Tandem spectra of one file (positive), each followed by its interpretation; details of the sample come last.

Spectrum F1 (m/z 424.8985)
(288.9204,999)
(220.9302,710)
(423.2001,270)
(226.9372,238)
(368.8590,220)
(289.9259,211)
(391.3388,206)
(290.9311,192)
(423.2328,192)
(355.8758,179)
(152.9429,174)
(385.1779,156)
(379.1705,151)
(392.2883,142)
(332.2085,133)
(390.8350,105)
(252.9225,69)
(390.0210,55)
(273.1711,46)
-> Likely inorganic or metal-containing ion. Retention time: 598 s.

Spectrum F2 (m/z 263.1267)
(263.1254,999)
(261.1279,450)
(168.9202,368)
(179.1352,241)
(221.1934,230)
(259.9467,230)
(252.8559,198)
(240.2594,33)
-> Tentative composition C14H16N4Na+. Retention time: 545 s.

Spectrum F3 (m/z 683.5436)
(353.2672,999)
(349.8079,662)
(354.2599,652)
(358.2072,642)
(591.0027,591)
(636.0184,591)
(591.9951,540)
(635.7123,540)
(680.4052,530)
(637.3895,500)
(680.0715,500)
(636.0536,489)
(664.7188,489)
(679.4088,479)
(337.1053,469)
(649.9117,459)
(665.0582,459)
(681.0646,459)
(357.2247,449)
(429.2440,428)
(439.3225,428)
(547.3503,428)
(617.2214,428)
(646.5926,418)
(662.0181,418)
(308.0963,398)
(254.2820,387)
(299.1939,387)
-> Tentative composition C38H76NaO8+. This ion alone may not settle the call. Much of the strong signal is not assigned to this ion. Retention time: 438 s.

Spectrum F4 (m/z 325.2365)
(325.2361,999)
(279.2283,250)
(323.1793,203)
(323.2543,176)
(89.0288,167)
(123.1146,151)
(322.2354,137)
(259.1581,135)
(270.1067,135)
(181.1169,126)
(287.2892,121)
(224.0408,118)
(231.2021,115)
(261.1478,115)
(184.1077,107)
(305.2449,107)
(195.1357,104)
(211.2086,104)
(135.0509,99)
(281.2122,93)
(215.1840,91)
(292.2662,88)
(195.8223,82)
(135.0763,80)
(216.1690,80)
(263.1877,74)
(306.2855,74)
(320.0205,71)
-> Tentative composition C17H34NaO4+. This ion alone may not settle the call. Retention time: 397 s.

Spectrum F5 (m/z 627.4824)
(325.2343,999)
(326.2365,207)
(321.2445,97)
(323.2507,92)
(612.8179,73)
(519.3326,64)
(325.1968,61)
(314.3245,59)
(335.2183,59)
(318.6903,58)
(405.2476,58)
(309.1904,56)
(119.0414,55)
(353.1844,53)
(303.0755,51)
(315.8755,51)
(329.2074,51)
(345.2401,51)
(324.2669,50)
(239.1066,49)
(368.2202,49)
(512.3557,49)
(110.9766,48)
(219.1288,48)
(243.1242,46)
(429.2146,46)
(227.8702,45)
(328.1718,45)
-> A weak lead: MG 14:0, C17H34O4, [2M+Na]+. This ion alone may not settle the call. Retention time: 403 s.
Annotated peaks: 243.1242: C12H19O5+; 309.1904: C14H29O7+; 321.2445: C20H33O3+

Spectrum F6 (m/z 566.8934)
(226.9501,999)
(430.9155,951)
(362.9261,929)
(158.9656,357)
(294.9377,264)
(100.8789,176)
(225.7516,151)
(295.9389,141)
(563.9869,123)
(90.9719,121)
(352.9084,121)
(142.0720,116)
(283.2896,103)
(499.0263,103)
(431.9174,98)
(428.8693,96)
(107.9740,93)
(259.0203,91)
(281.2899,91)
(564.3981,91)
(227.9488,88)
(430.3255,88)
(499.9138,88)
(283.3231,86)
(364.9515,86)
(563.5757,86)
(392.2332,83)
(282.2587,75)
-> Likely inorganic or metal-containing ion. Retention time: 590 s.

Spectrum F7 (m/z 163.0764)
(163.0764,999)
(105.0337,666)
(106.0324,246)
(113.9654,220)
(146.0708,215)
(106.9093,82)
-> Tentative composition C10H11O2+. Retention time: 377 s.

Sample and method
Organism: Homo sapiens
Acquired on: maXis
Study design: Skin swab samples were collected from 17 facial spots of one volunteer every day for 10 days to map the skin surface chemistry over time. Beauty products used by the subject were also analysed to relate skin molecules to product exposure.
Preparation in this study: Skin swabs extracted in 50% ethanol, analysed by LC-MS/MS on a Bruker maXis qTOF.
Material: facial skin swab
Time: day 5
Project: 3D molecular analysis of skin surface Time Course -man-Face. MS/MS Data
